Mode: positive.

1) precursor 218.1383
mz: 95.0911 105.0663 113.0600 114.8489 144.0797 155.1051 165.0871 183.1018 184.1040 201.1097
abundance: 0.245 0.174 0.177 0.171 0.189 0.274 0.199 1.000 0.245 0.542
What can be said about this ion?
Mass differences fit H2O + NH3 to 183.1018. Fragments: 183.1018 C10H15O3+, 155.1051 C9H15O2+. Composition C10H20NO4+; not identified further. Retention time: 2.1 min.

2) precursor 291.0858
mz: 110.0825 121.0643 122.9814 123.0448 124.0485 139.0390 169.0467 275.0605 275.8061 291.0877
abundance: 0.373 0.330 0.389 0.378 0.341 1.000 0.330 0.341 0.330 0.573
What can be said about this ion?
Assigned ions: 139.0390 C7H7O3+, 123.0448 C7H7O2+, 121.0643 C8H9O+. Best ion formula, uncertain: C15H15O6+. Some main peaks are unassigned, so the spectrum may be mixed. Retention time: 2.2 min.

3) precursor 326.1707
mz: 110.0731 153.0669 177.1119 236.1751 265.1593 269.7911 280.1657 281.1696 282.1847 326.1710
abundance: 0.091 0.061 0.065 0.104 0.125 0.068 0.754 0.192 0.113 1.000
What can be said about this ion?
Mass differences fit CH2O2 to 280.1657. C15H24N3O5+; most likely C15H23N3O5 as [M+H]+. No structure assigned. Likely class: Carboxylic acids and derivatives. A better scan would help confirm this. Retention time: 2.2 min.
Ranked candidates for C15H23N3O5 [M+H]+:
  O=C(O)CCCCCCCC(=O)NC(Cc1cnc[nH]1)C(=O)O (in silico): 14%
  not listed: 86%

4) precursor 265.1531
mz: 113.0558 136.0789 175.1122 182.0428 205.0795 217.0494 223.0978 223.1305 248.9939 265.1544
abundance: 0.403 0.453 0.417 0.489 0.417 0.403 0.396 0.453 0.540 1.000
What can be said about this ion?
Best ion formula, uncertain: C14H21N2O3+. A better scan would help confirm this. Some main peaks are unassigned, so the spectrum may be mixed. Retention time: 2.2 min.

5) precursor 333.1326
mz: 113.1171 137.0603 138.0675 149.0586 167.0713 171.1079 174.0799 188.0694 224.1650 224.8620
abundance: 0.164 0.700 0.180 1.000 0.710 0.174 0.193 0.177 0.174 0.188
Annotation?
Best ion formula, uncertain: C18H21O6+. A better scan would help confirm this. Some main peaks are unassigned, so the spectrum may be mixed. Retention time: 2.2 min.

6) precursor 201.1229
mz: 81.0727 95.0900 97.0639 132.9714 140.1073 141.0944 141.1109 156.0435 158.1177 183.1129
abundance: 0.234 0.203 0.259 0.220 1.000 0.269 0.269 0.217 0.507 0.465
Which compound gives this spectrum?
Mass differences fit H2O to 183.1129, HNCO to 158.1177. Fragments: 183.1129 C9H15N2O2+, 158.1177 C8H16NO2+, 140.1073 C8H14NO+, 97.0639 C6H9O+. C9H17N2O3+; most likely C9H16N2O3 as [M+H]+. No structure assigned. Retention time: 2.2 min.
Ranked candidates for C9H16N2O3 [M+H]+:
  5-(5-methyl-2-oxoimidazolidin-4-yl)pentanoic acid, CC1NC(=O)NC1CCCCC(=O)O: 46%
  not listed: 54%

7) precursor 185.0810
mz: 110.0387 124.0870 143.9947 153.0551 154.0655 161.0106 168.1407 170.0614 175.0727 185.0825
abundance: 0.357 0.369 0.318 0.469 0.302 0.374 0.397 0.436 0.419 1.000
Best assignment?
Mass differences fit CH4O to 153.0551. Best ion formula, uncertain: C9H13O4+. Some main peaks are unassigned, so the spectrum may be mixed. Retention time: 2.3 min.

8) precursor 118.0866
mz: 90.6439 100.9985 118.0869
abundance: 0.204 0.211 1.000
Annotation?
Best ion formula, uncertain: C5H12NO2+. A better scan would help confirm this. Retention time: 2.3 min.

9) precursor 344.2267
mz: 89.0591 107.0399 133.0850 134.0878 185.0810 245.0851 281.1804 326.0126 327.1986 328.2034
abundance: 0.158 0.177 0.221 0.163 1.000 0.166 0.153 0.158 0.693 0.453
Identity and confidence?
Mass differences fit NH3 to 327.1986. Best ion formula, uncertain: C14H34NO8+. A better scan would help confirm this. Some main peaks are unassigned, so the spectrum may be mixed. Retention time: 2.3 min.

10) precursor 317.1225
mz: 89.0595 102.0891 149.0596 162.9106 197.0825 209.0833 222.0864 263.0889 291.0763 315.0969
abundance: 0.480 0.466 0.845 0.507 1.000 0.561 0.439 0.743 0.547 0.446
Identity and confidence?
Mass differences fit 3 H2O to 263.0889. Best ion formula, uncertain: C14H21O8+. A better scan would help confirm this. Some main peaks are unassigned, so the spectrum may be mixed. Retention time: 2.3 min.

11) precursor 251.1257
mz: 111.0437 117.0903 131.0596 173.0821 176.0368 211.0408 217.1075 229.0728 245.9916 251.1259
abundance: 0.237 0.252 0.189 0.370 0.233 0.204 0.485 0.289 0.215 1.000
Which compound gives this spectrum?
Best ion formula, uncertain: C12H20NaO4+. A better scan would help confirm this. Some main peaks are unassigned, so the spectrum may be mixed. Retention time: 2.4 min.

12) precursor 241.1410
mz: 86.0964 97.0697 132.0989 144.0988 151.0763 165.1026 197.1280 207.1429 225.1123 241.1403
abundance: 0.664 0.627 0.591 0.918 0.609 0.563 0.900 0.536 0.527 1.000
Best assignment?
Fragments with one fitting formula: 86.0964 C5H12N+. Retention time: 2.4 min.

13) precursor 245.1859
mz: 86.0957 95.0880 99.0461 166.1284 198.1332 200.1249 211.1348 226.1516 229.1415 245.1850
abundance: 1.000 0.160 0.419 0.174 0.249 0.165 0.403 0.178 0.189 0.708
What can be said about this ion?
Best ion formula, uncertain: C12H25N2O3+. A better scan would help confirm this. Retention time: 2.4 min.

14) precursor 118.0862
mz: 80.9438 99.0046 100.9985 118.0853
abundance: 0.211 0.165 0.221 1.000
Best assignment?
Best ion formula, uncertain: C5H12NO2+. Retention time: 2.4 min.

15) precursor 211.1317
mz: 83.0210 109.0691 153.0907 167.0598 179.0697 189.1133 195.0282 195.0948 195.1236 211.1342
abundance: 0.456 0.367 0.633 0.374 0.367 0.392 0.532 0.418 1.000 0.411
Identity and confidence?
Composition C12H19O3+; not identified further. A better scan would help confirm this. Some main peaks are unassigned, so the spectrum may be mixed. Retention time: 2.4 min.

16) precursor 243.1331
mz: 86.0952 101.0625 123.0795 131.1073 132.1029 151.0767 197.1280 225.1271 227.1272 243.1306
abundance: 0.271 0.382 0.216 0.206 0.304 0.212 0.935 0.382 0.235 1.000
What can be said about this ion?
Mass differences fit CH2O2 to 197.1280. Fragments with one fitting formula: 132.1029 C6H14NO2+, 86.0952 C5H12N+. Retention time: 2.5 min.

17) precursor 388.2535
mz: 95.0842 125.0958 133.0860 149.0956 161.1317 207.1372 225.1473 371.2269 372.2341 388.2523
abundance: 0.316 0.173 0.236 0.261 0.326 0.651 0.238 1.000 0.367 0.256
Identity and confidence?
Mass differences fit NH3 to 371.2269. Likely Octaethylene glycol, OCCOCCOCCOCCOCCOCCOCCOCCO (C16H34O9, [M+NH4]+). A better scan would help confirm this. Retention time: 2.5 min.
Ranked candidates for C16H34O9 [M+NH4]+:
  Octaethylene glycol, OCCOCCOCCOCCOCCOCCOCCOCCO: 78%
  not listed: 22%

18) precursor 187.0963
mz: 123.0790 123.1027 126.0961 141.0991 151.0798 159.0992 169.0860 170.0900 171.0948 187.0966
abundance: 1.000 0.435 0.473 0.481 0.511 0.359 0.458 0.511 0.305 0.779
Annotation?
Mass differences fit H2O to 169.0860, CH2O2 + H2O to 123.0790. Fragment formulas: 169.0860 C9H13O3+, 123.0790 C8H11O+. Best ion formula, uncertain: C9H15O4+. Retention time: 2.5 min.

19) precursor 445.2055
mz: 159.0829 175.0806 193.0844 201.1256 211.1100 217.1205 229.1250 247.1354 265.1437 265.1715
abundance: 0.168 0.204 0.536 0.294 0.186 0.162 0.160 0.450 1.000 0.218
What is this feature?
Mass differences fit C6H12O6 to 265.1437. Fragment formulas: 265.1437 C15H21O4+, 217.1205 C14H17O2+, 211.1100 C15H15O+, 201.1256 C14H17O+, 193.0844 C11H13O3+. C21H33O10+; most likely C21H32O10 as [M+H]+. No structure assigned. Some main peaks are unassigned, so the spectrum may be mixed. Retention time: 2.5 min.

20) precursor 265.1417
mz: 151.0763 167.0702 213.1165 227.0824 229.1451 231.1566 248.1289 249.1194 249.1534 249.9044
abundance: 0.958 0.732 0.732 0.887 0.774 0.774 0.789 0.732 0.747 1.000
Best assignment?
Best ion formula, uncertain: C15H21O4+. A better scan would help confirm this. Some main peaks are unassigned, so the spectrum may be mixed. Retention time: 2.6 min.

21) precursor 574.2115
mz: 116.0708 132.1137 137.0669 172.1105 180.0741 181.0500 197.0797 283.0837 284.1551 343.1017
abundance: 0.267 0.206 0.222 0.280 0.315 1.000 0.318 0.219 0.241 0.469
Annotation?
Best ion formula, uncertain: C25H36NO14+. A better scan would help confirm this. Retention time: 2.6 min.

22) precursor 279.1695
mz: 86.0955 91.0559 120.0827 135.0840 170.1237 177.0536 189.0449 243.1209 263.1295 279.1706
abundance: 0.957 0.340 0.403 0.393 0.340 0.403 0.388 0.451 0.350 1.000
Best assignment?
Best ion formula, uncertain: C15H23N2O3+. A better scan would help confirm this. Retention time: 2.6 min.

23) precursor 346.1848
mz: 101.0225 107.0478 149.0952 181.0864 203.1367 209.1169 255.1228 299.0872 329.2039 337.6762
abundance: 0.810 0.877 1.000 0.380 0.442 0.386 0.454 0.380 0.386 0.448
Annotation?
Mass differences fit C3H9NO2 to 255.1228. Best ion formula, uncertain: C16H28NO7+. A better scan would help confirm this. Retention time: 2.6 min.

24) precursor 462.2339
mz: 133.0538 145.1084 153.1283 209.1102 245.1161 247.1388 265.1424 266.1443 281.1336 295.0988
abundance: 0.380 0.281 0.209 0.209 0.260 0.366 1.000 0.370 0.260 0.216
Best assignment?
Best ion formula, uncertain: C21H36NO10+. A better scan would help confirm this. Retention time: 2.6 min.

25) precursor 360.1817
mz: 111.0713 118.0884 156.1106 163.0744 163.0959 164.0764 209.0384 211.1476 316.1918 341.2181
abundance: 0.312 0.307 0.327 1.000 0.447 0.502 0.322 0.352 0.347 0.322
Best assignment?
Mass differences fit CO2 to 316.1918. Retention time: 2.7 min.

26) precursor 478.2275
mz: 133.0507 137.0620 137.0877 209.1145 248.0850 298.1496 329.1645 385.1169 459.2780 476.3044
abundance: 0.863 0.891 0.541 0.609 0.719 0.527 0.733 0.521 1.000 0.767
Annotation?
Best ion formula, uncertain: C21H36NO11+. A better scan would help confirm this. Some main peaks are unassigned, so the spectrum may be mixed. Retention time: 2.7 min.

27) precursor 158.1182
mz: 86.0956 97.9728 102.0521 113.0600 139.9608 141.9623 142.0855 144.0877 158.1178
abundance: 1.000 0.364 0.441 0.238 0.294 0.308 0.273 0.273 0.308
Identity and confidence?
Mass differences fit C2H7N to 113.0600. Best ion formula, uncertain: C8H16NO2+. Retention time: 2.7 min.

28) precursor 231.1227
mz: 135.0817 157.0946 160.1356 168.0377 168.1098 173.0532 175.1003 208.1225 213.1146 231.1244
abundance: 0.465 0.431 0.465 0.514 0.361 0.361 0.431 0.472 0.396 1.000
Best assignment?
No confident match or formula. Retention time: 2.7 min.

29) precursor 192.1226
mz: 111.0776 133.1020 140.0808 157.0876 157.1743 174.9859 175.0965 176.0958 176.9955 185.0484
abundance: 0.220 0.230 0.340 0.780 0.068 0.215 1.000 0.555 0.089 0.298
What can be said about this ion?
Mass differences fit NH3 to 175.0965. Best ion formula, uncertain: C8H18NO4+. Retention time: 2.7 min.

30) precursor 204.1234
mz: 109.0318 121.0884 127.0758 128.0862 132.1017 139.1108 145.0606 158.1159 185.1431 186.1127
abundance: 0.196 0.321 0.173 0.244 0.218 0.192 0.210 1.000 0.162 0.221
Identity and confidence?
Mass differences fit H2O to 186.1127. Fragments: 186.1127 C9H16NO3+, 132.1017 C6H14NO2+. Composition C9H18NO4+; not identified further. Retention time: 2.8 min.

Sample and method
Organism or sample type: Homo sapiens
Acquired on: maXis
Clinical group: healthy
Material: skin swab, Face
Method: C18 positive ESI, maXis Q-TOF
Time: week 8
Treatment: personal products resumed
Title: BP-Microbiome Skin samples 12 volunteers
